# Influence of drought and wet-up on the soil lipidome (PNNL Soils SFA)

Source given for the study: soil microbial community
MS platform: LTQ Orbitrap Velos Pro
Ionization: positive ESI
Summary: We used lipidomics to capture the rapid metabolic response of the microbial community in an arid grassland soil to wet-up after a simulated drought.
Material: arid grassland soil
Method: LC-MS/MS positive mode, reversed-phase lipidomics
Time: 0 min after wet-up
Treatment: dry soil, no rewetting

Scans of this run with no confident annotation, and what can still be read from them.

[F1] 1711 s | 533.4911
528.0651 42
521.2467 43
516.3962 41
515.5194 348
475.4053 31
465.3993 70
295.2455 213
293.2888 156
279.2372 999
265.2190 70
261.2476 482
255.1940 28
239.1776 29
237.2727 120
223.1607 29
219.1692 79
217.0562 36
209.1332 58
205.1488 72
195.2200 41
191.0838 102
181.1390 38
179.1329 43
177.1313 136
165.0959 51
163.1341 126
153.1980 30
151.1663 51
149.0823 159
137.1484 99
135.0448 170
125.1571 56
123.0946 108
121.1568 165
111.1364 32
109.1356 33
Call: Best ion formula, uncertain: C35H65O3+. A better scan would help confirm this. Much of the strong signal is not assigned to this ion.

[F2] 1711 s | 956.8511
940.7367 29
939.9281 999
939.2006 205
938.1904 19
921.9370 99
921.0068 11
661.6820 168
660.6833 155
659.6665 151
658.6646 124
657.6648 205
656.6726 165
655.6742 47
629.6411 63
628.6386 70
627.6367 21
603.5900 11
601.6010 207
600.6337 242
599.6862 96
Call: Best ion formula, uncertain: C61H112NO6+. The selected precursor is its M+2 isotope peak.

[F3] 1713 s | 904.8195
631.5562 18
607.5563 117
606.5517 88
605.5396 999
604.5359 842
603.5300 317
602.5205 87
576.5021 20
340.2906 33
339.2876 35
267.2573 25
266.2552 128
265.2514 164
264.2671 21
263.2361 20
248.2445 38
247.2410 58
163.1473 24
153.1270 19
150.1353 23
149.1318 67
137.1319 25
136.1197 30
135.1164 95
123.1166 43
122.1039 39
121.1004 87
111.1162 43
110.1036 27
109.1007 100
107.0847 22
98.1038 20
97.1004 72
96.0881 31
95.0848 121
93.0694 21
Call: Best ion formula, uncertain: C57H108NO6+. The selected precursor is its M+2 isotope peak.

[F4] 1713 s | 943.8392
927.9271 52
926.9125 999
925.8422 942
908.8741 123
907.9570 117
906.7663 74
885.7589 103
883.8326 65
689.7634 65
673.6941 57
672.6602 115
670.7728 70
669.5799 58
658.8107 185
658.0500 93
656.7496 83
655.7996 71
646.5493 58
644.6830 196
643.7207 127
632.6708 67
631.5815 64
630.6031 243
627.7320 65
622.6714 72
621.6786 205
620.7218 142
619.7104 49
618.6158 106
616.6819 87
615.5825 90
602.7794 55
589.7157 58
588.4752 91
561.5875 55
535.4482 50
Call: Best ion formula, uncertain: C59H111N2O6+. This ion alone may not settle the call.

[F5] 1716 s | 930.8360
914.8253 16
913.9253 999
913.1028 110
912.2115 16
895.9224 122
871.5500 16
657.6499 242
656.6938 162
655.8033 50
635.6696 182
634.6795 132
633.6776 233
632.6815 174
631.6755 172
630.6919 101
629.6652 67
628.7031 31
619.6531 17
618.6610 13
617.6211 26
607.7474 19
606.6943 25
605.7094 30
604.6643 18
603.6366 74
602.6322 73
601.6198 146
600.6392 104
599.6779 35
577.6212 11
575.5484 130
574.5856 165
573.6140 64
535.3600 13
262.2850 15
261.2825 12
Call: Best ion formula, uncertain: C59H110NO6+. The selected precursor is its M+2 isotope peak.

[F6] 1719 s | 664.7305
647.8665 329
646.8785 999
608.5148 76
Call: Likely inorganic or metal-containing ion. A better scan would help confirm this.

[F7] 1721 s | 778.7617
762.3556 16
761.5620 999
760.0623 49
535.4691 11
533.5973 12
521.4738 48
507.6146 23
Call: Best ion formula, uncertain: C50H100NO4+. A better scan would help confirm this. Much of the strong signal is not assigned to this ion.

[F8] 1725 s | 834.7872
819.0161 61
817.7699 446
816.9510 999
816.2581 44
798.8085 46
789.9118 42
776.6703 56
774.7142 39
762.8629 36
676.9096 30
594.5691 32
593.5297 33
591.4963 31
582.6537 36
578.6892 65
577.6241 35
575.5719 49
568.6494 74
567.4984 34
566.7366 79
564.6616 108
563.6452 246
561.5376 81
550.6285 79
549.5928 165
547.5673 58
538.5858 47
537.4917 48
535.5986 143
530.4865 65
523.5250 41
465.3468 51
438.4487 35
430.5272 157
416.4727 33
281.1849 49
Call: Best ion formula, uncertain: C53H104NO5+.

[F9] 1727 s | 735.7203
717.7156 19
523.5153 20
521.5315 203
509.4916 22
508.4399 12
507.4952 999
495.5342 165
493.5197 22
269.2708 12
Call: Best ion formula, uncertain: C48H95O4+. A better scan would help confirm this. Much of the strong signal is not assigned to this ion.

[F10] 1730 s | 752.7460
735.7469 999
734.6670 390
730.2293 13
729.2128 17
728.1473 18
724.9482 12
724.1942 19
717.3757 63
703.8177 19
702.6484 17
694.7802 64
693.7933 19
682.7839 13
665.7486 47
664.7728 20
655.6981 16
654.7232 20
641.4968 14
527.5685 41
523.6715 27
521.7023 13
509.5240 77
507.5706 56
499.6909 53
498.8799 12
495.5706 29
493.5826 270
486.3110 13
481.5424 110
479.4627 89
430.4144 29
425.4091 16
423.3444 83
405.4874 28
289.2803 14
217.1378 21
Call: Tentatively the lipid Cer 48:0;O3 (C48H97NO4, [M+H]+).

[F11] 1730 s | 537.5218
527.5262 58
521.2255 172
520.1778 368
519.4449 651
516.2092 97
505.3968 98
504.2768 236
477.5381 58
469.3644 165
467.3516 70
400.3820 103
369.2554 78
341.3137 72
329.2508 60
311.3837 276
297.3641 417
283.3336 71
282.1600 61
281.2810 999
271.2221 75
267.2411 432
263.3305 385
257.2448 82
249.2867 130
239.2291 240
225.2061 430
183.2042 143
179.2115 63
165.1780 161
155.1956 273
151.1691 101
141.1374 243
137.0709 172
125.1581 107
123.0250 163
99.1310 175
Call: Best ion formula, uncertain: C35H69O3+. A better scan would help confirm this.

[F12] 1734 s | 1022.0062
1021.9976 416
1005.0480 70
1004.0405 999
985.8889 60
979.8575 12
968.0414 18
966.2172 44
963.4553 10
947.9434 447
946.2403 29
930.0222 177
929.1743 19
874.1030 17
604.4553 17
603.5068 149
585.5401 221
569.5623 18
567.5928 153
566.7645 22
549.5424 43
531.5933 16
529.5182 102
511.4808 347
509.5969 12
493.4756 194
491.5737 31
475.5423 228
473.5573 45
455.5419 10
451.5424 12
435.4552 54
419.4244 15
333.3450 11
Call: Best ion formula, uncertain: C66H133O6+. A better scan would help confirm this. Much of the strong signal is not assigned to this ion.

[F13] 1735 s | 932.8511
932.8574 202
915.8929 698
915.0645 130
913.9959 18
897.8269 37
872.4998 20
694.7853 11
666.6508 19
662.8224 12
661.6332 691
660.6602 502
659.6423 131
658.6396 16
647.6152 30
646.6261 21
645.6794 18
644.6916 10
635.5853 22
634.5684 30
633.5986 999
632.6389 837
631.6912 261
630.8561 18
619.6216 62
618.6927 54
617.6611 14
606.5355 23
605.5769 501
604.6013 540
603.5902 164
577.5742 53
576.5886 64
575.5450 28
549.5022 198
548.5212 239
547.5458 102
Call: Ion formula C59H112NO6+; adduct and structure open. The selected precursor is its M+2 isotope peak.

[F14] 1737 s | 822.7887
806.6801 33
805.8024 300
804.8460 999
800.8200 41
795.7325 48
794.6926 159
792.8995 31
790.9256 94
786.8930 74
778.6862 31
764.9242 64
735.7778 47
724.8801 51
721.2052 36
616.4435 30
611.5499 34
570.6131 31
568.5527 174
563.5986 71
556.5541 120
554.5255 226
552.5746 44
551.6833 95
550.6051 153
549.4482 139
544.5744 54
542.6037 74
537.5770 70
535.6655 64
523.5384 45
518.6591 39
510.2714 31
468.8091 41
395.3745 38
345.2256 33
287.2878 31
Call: Best ion formula, uncertain: C52H104NO5+.

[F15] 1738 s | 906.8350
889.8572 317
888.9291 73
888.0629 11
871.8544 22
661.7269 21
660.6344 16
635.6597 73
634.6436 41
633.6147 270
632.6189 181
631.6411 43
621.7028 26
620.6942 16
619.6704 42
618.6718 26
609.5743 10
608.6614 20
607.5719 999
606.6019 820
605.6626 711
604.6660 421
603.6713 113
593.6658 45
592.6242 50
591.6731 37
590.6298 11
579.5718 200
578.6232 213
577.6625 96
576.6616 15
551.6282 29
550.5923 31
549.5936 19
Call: Best ion formula, uncertain: C57H110NO6+. The selected precursor is its M+2 isotope peak.
